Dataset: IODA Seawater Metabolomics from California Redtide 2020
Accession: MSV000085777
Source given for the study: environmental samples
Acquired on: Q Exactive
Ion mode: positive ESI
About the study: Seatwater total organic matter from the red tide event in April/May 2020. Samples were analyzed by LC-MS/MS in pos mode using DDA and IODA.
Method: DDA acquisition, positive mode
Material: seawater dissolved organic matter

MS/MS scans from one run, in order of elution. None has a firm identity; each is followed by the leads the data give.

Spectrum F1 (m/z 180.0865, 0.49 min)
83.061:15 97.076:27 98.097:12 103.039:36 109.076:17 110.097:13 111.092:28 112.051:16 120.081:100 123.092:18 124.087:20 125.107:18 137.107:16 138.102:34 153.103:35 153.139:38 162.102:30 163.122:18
Fragments with one fitting formula: 125.107 C7H13N2+, 124.087 C6H10N3+, 112.051 C4H6N3O+, 111.092 C6H11N2+, 110.097 C7H12N+, 109.076 C6H9N2+, 103.039 C4H7O3+, 97.076 C5H9N2+, 83.061 C4H7N2+.

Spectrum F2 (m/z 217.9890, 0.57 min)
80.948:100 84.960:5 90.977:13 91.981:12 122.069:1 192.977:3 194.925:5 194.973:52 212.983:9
Likely inorganic or metal-containing ion. (p = 0.80)

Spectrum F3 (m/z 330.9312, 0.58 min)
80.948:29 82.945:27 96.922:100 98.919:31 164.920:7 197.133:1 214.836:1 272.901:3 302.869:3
Likely inorganic or metal-containing ion. (p = 0.65)

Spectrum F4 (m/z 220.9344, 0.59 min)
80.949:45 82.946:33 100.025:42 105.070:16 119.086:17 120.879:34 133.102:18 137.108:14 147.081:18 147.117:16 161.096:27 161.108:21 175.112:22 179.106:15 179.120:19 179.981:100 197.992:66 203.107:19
Not annotated.

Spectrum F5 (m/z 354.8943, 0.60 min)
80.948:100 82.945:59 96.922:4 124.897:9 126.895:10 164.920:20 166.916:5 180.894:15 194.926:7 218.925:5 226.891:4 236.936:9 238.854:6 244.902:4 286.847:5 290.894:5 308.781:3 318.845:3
Likely inorganic or metal-containing ion. (p = 0.80)

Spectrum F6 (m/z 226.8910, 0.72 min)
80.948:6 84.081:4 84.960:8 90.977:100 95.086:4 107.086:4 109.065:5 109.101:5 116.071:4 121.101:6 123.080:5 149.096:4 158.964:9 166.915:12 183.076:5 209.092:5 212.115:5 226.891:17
Likely inorganic or metal-containing ion. A better scan would help confirm this. (p = 0.78)

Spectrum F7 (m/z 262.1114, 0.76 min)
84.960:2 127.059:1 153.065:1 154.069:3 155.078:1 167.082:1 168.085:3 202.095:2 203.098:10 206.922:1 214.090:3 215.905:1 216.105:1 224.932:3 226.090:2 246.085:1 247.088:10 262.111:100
The ion is C10H17N2O6+. What was isolated is the M+1 isotope of that ion.

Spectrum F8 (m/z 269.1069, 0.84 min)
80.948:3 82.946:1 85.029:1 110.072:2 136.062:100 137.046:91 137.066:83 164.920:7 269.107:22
Neutral losses: C5H8O4 to 137.066. Fragments with one fitting formula: 137.046 C5H5N4O+.

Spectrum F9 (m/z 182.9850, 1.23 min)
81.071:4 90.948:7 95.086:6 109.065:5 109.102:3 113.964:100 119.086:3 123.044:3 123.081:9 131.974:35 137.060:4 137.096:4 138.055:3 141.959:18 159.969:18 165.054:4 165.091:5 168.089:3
Likely inorganic or metal-containing ion. A better scan would help confirm this. (p = 0.78)

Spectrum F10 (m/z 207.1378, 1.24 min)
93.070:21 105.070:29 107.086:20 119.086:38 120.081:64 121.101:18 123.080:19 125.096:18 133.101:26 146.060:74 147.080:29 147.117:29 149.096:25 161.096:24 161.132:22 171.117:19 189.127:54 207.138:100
Neutral losses: H2O to 189.127, CH2O2 to 161.132, C2H6O to 161.096, C2H4O2 to 147.117. Fragments with one fitting formula: 161.132 C12H17+, 149.096 C10H13O+, 147.117 C11H15+, 125.096 C8H13O+, 119.086 C9H11+, 107.086 C8H11+, 105.070 C8H9+, 93.070 C7H9+.

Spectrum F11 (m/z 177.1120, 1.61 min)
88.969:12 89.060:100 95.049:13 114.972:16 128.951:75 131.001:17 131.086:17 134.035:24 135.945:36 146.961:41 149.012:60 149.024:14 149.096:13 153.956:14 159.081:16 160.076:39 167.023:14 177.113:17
The ion is C8H17O4+. Much of the strong signal is not assigned to this ion.

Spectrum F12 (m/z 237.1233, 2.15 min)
87.045:27[C4H7O2+] 91.055:4 93.070:4[C7H9+] 95.050:3 107.086:3 115.076:3 120.081:100[C8H10N+] 123.081:3 135.081:3 149.096:3 166.086:39[C9H12NO2+ loss of C3H5NO] 177.091:3 177.126:4 191.121:3 205.122:3 219.113:5[C12H15N2O2+ loss of H2O] 219.139:3 237.124:30[precursor]
Tentatively Ala-phe, CC(N)C(=O)NC(Cc1ccccc1)C(=O)O or a related isomer (C12H16N2O3, [M+H]+). Likely class: Carboxylic acids and derivatives. (p = 0.52).
Structure candidates for C12H16N2O3 [M+H]+, most likely first: Ala-phe, CC(N)C(=O)NC(Cc1ccccc1)C(=O)O: 0.14; other: 0.86

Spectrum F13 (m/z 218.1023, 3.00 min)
75.045:5[C3H7O2+] 84.045:100[C4H6NO+] 85.029:32[C4H5O2+] 95.086:5[C7H11+] 99.044:18[C5H7O2+] 109.029:3 119.086:4 123.081:5 126.055:14[C6H8NO2+ loss of C3H8O3] 127.076:3 137.096:8 147.081:4 155.107:9 165.091:17 183.102:46 200.093:3 201.113:3 218.103:9[precursor]
Ion C9H16NO5+, likely [M+H]+ of C9H15NO5; structure open. (p = 0.83)

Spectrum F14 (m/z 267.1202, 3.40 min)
105.070:7[C8H9+] 107.086:6[C8H11+] 119.086:9[C9H11+] 121.101:7 133.101:7 147.080:7[C10H11O+] 154.084:14 161.096:8[C11H13O+] 179.105:7[C9H16NaO2+ loss of C3H4O3] 189.091:7[C12H13O2+ loss of H7NaO3] 196.097:9 203.106:8 207.100:6[C10H16NaO3+ loss of C2H4O2] 209.078:14[C9H14NaO4+ loss of C3H6O] 231.101:7 249.112:12 249.145:10 267.119:100[precursor]
The ion is C12H20NaO5+. This ion alone may not settle the call. (p = 0.98)

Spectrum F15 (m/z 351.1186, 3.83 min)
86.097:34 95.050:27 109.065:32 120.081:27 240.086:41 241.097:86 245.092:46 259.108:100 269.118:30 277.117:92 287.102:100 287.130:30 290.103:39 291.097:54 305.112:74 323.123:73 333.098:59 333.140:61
Neutral losses: CO to 323.123, C2H4O2 to 291.097. Fragments with one fitting formula: 120.081 C8H10N+, 109.065 C7H9O+, 95.050 C6H7O+, 86.097 C5H12N+. Possible markers: 120.081 (phenylalanine immonium), 86.097 (leucine or isoleucine immonium).

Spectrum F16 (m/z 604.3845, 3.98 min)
86.097:5 87.045:35[C4H7O2+] 121.065:16[C8H9O+] 161.096:2 163.075:11[C10H11O2+] 177.127:100[C12H17O+] 201.123:2 207.102:57[C12H15O3+] 219.138:7[C14H19O2+] 245.138:2 255.070:1 263.164:58[C16H23O3+] 417.154:1 475.234:2
[M+NH4]+ of C34H50O8, probably Cc1cc(CCC(=O)OCCOCCOCCOC(=O)CCc2cc(C)c(O)c(C(C)(C)C)c2)cc(C(C)(C)C)c1O. (p = 0.85).
Structure candidates for C34H50O8 [M+NH4]+, most likely first: Cc1cc(CCC(=O)OCCOCCOCCOC(=O)CCc2cc(C)c(O)c(C(C)(C)C)c2)cc(C(C)(C)C)c1O: 0.85; other: 0.15

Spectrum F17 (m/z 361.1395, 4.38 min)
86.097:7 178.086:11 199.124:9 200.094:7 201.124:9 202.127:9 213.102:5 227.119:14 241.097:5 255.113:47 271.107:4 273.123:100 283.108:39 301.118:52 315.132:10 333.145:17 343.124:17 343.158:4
Neutral losses: CO to 333.145, C2H4O2 to 301.118. Tentative formulas, best first: C18H21N2O6+, score 0.90. If right, neutral C18H20N2O6, [M+H]+. Assuming C18H21N2O6+: assigned ions: 333.145 C17H21N2O5+, 301.118 C16H17N2O4+, 283.108 C16H15N2O3+, 273.123 C15H17N2O3+, 255.113 C15H15N2O2+, 241.097 C14H13N2O2+, 227.119 C14H15N2O+, 213.102 C13H13N2O+, 199.124 C13H15N2+, 178.086 C10H12NO2+, 86.097 C5H12N+.

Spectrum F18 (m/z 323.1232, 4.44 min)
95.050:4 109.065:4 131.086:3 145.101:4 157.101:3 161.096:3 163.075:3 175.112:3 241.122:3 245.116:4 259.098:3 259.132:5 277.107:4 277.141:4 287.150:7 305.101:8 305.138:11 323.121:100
Fragments with one fitting formula: 131.086 C10H11+, 109.065 C7H9O+, 95.050 C6H7O+.

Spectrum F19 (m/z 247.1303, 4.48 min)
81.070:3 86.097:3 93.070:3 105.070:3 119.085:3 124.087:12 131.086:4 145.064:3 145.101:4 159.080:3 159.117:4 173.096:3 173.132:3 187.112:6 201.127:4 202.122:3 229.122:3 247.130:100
Fragments with one fitting formula: 124.087 C6H10N3+, 119.085 C9H11+, 105.070 C8H9+, 93.070 C7H9+, 86.097 C5H12N+, 81.070 C6H9+. Possible markers: 86.097 (leucine or isoleucine immonium).

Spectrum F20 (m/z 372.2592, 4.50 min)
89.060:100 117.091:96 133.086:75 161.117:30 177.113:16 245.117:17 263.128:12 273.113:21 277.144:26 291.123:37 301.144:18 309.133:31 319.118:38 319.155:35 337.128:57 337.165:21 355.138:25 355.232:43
Ion C16H38NO8+, likely [M+NH4]+ of C16H34O8; structure open.

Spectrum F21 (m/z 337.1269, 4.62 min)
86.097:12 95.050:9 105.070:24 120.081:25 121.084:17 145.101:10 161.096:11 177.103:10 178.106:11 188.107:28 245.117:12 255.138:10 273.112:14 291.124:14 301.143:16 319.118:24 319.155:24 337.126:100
Neutral losses: H2O to 319.118, CH2O2 + H2O to 273.112, C6H8O6 to 161.096. Fragments with one fitting formula: 120.081 C8H10N+, 105.070 C8H9+, 95.050 C6H7O+, 86.097 C5H12N+. Possible markers: 120.081 (phenylalanine immonium), 86.097 (leucine or isoleucine immonium).

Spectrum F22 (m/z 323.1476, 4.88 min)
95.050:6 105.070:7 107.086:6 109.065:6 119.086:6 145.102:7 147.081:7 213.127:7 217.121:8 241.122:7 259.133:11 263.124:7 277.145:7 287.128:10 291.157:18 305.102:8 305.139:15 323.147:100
Neutral losses: 2 H2O to 287.128, CH2O2 + H2O to 259.133. Fragments with one fitting formula: 119.086 C9H11+, 109.065 C7H9O+, 107.086 C8H11+, 105.070 C8H9+, 95.050 C6H7O+.

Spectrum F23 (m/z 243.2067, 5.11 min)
85.065:6[C5H9O+] 95.086:5[C7H11+] 99.045:5[C5H7O2+] 107.086:5[C8H11+] 109.102:5[C8H13+] 123.081:6 133.101:4 142.123:99[C8H16NO+] 156.138:48[C9H18NO+ loss of C4H9NO] 159.149:100[C8H19N2O+ loss of C5H8O] 172.087:40 173.165:26[C9H21N2O+ loss of C4H6O] 179.107:7 198.066:5 200.082:7 207.102:6 216.077:38 243.207:51[precursor]
Ion C13H27N2O2+, likely [M+H]+ of C13H26N2O2; structure open. (p = 0.81).
Structure candidates for C13H26N2O2 [M+H]+, most likely first: N-[4-(butanoylamino)butyl]-3-methylbutanamide, CCCC(=O)NCCCCNC(=O)CC(C)C: 0.24; CCCCC(=O)NCCCCNC(=O)CCC (in silico): 0.04; other: 0.72

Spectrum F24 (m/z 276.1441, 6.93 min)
87.045:22[C4H7O2+] 95.050:7[C6H7O+] 97.065:9[C6H9O+] 107.086:12[C8H11+] 121.101:13 149.097:14[C10H13O+] 155.070:97[C8H11O3+] 167.107:29[C10H15O2+] 168.991:9 173.081:13[C8H13O4+] 184.987:7 216.147:14 223.134:15 241.144:16 258.115:8 258.155:8 259.117:100 276.141:8
Ion C12H22NO6+, likely [M+NH4]+ of C12H18O6; structure open. (p = 0.96)

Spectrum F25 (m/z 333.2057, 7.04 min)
81.071:29[C6H9+] 91.055:28[C7H7+] 93.070:24[C7H9+] 95.086:31[C7H11+] 105.070:33[C8H9+] 107.086:35[C8H11+] 109.065:34[C7H9O+] 109.101:25[C8H13+] 119.086:31[C9H11+] 131.086:26[C10H11+] 133.101:28 149.096:26[C10H13O+] 157.101:24[C12H13+] 253.178:39 297.187:25 315.159:37 315.196:36[C20H27O3+ loss of H2O] 333.205:100[precursor]
The ion is C20H29O4+. (p = 1.00)
